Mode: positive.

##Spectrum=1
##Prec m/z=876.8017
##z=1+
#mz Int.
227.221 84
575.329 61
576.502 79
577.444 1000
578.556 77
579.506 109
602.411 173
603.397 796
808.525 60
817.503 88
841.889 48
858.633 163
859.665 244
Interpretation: Tentative composition C55H106NO6+. Much of the strong signal is not assigned to this ion. Elutes at 418 s.

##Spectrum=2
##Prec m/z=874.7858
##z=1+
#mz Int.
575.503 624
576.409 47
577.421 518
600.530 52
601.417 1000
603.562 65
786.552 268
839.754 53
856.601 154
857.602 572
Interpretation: Tentative composition C55H104NO6+. Much of the strong signal is not assigned to this ion. Elutes at 469 s.

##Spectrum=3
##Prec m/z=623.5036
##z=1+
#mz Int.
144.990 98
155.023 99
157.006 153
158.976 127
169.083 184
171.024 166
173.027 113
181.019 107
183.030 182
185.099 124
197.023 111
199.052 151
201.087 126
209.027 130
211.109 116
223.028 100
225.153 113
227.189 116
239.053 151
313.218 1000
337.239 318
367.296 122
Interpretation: Tentative composition C41H67O4+. Elutes at 542 s.
Annotated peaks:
- 313.218: C21H29O2+
- 337.239: C20H33O4+
- 367.296: C26H39O+

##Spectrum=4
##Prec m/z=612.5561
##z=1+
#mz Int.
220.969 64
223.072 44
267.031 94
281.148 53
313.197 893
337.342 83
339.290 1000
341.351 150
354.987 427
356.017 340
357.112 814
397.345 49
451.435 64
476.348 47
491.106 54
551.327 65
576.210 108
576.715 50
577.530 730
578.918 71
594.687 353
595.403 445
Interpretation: Tentative composition C37H74NO5+. Elutes at 94 s.

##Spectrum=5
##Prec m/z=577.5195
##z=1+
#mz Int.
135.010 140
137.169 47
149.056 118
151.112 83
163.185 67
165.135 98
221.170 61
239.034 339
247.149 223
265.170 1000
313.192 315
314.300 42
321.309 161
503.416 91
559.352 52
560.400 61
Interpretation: Tentative composition C37H69O4+. Much of the strong signal is not assigned to this ion. Elutes at 393 s.

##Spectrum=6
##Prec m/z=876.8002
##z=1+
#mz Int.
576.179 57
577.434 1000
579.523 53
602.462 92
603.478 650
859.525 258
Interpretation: Tentative composition C55H106NO6+. A better scan would help confirm this. Much of the strong signal is not assigned to this ion. Elutes at 13 s.

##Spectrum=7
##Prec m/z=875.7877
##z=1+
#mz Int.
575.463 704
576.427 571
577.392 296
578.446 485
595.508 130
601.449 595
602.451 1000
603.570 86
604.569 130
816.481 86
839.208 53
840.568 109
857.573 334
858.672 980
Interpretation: Tentative composition C55H104NO6+. The selected precursor is its M+1 isotope peak. Elutes at 355 s.

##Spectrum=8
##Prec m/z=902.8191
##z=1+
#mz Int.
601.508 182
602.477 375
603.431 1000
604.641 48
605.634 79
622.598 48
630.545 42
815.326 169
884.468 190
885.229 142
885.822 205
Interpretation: Tentative composition C57H108NO6+. Much of the strong signal is not assigned to this ion. Elutes at 415 s.

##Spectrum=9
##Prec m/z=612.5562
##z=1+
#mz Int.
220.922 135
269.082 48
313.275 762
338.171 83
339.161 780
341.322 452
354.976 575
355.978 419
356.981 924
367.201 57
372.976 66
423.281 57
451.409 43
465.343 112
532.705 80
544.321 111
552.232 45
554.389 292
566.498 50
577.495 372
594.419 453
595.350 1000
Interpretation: Tentative composition C37H74NO5+. Much of the strong signal is not assigned to this ion. Elutes at 346 s.

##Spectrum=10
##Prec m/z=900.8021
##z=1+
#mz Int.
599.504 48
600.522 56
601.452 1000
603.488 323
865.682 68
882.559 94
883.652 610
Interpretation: Tentative composition C57H106NO6+. Much of the strong signal is not assigned to this ion. Elutes at 430 s.

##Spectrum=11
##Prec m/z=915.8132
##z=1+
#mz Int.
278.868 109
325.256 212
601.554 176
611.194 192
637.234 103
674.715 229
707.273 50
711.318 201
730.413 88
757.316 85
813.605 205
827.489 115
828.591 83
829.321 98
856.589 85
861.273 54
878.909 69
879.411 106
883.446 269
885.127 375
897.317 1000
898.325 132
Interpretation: Tentative composition C57H107N2O6+. This ion alone may not settle the call. Much of the strong signal is not assigned to this ion. Elutes at 340 s.

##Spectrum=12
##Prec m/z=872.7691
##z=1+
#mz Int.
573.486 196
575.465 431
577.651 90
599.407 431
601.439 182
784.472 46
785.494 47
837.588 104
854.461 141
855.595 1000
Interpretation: Tentative composition C55H102NO6+. Much of the strong signal is not assigned to this ion. Elutes at 410 s.

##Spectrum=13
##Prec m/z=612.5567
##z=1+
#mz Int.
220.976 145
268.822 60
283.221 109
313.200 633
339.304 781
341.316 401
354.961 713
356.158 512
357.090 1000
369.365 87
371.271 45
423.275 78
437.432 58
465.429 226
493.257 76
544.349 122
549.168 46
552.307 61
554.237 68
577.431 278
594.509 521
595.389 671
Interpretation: Tentative composition C37H74NO5+. Much of the strong signal is not assigned to this ion. Elutes at 424 s.

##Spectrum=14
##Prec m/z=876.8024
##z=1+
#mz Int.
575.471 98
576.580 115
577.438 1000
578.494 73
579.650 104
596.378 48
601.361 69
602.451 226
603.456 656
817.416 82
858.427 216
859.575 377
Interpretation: Tentative composition C55H106NO6+. A better scan would help confirm this. Much of the strong signal is not assigned to this ion. Elutes at 351 s.

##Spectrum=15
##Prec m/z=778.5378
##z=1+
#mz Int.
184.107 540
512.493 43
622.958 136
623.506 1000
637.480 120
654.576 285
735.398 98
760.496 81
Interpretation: Tentative composition C44H77NO8P+. Elutes at 526 s.
Structure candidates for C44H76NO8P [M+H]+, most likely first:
- CCC=CCC=CCC=CCC=CCC=CCC=CCCC(=O)OC(COC(=O)CCCCCCCCCCCCCCC)COP(=O)(O)OCCNC (0.22)
- something else (0.78)

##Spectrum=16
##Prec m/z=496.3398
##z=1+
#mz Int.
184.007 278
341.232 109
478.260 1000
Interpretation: Tentative composition C24H51NO7P+. Much of the strong signal is not assigned to this ion. Elutes at 284 s.

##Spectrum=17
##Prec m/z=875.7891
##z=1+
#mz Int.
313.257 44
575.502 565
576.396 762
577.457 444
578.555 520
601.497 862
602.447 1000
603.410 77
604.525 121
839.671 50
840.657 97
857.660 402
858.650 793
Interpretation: Tentative composition C55H104NO6+. The selected precursor is its M+1 isotope peak. Elutes at 428 s.

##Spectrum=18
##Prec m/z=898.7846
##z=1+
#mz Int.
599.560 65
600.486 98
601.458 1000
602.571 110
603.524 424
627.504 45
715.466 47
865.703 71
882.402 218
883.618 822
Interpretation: Tentative composition C57H104NO6+. Much of the strong signal is not assigned to this ion. Elutes at 371 s.

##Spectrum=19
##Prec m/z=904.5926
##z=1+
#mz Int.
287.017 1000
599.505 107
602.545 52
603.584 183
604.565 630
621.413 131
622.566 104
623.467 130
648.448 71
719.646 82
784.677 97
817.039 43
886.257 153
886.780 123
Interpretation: Tentative composition C47H87NO13P+. Elutes at 552 s.
Annotated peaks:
- 599.505: C39H67O4+
- 604.565: C39H74NO3+
- 621.413: C32H62O9P+
- 623.467: C33H68O8P+

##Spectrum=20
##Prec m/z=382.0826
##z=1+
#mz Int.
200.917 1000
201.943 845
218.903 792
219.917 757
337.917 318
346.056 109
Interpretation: Reads as inorganic or metal-containing ion. Elutes at 20 s.

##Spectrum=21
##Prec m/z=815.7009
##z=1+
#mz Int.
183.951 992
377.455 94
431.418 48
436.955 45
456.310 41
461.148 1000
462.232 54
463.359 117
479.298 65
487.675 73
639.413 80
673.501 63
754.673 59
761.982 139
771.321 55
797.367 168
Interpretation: Tentative composition C47H96N2O6P+. A better scan would help confirm this. Much of the strong signal is not assigned to this ion. Elutes at 527 s.

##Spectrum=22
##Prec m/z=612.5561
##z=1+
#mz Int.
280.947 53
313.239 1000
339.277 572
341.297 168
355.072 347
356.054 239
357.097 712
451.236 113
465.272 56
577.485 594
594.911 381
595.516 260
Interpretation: Tentative composition C37H74NO5+. Much of the strong signal is not assigned to this ion. Elutes at 8 s.

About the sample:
Source: Mus musculus
Acquired on: LTQ-FT Thermo Scientific
Preparation in this study: Lipid droplets isolated from mouse liver, lipids extracted, diluted 1:50 for TG and 1:3 for phospholipids; reverse-phase C18 UHPLC (Hypersil GOLD) with positive ESI on LTQ-FT Ultra.
Study design: Lipid droplets were isolated from hepatocytes of mice that were fed normal chow, fasted, or fed a high-fat diet. Lipidomic profiles of triacylglycerols and phospholipids were compared to see how nutritional stress changes the lipid droplet lipidome.
Method: phospholipid positive mode LC-MS, FT-ICR
Genotype: wild type
Material: hepatocyte lipid droplets
Treatment: fasted, normal chow diet
Data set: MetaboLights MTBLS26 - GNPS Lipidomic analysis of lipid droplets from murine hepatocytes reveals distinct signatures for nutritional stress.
